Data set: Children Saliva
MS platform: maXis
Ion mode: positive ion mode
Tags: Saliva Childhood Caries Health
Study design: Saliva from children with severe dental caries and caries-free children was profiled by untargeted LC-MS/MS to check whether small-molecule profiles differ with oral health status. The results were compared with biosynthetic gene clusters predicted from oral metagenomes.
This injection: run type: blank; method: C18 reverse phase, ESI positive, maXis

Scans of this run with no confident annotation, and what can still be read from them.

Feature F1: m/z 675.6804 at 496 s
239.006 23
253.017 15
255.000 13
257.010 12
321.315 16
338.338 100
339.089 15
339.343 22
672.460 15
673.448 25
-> Ion formula probably C44H87N2O2+. This scan alone may not settle the call. Much of the strong signal is not assigned to this ion.

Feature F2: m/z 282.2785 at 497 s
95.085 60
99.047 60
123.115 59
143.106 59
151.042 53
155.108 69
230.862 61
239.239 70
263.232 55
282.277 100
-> Ion formula C18H36NO+; adduct and structure open. This scan alone may not settle the call. Much of the strong signal is not assigned to this ion.

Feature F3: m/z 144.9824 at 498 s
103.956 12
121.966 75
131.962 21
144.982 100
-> Ion formula probably C2H7ClO3P+. This scan alone may not settle the call. Much of the strong signal is not assigned to this ion.

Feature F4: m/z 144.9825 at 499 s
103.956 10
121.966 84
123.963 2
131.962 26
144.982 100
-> Ion formula probably C2H7ClO3P+. This scan alone may not settle the call. Much of the strong signal is not assigned to this ion.

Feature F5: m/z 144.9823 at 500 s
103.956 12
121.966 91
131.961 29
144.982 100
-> Ion formula probably C2H7ClO3P+. This scan alone may not settle the call. Much of the strong signal is not assigned to this ion.

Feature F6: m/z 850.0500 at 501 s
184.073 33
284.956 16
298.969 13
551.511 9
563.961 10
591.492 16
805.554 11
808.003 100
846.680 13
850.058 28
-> Losses from the precursor: C3H6 to 808.003. No confident formula. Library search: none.

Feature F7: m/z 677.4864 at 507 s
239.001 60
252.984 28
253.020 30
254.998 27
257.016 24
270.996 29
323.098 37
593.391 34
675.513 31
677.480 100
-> Tentative formulas, best first: C35H70N2O8P+, score 0.39. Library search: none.

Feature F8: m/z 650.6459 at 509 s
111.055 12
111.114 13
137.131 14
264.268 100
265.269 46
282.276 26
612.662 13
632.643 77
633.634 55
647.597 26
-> Probably Cer 42:1;O2, C42H83NO3, as [M+H]+. Much of the strong signal is not assigned to this ion.

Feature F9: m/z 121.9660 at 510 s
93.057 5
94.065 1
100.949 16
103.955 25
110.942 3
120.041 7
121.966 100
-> Losses from the precursor: H2O to 103.955. No confident formula. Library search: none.

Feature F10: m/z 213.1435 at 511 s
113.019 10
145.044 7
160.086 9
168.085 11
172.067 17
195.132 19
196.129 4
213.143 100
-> Losses from the precursor: H2O to 195.132, C2H7N to 168.085. No confident formula. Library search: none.

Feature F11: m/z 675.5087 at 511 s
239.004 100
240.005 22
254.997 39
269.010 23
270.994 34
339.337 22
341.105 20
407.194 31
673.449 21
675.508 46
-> Tentative formulas, best first: C36H72N2O7P+, score 0.12. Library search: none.

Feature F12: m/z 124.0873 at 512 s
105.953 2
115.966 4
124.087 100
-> Ion formula probably C6H10N3+. This scan alone may not settle the call.

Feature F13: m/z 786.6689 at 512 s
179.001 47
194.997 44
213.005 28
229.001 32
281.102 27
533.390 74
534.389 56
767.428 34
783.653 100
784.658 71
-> No confident formula. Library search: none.

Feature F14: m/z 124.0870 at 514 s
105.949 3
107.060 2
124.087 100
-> Ion formula C6H10N3+; adduct and structure open. This scan alone may not settle the call.

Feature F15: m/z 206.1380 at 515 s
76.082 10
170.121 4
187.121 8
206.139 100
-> Ion formula probably C9H20NO4+. This scan alone may not settle the call.
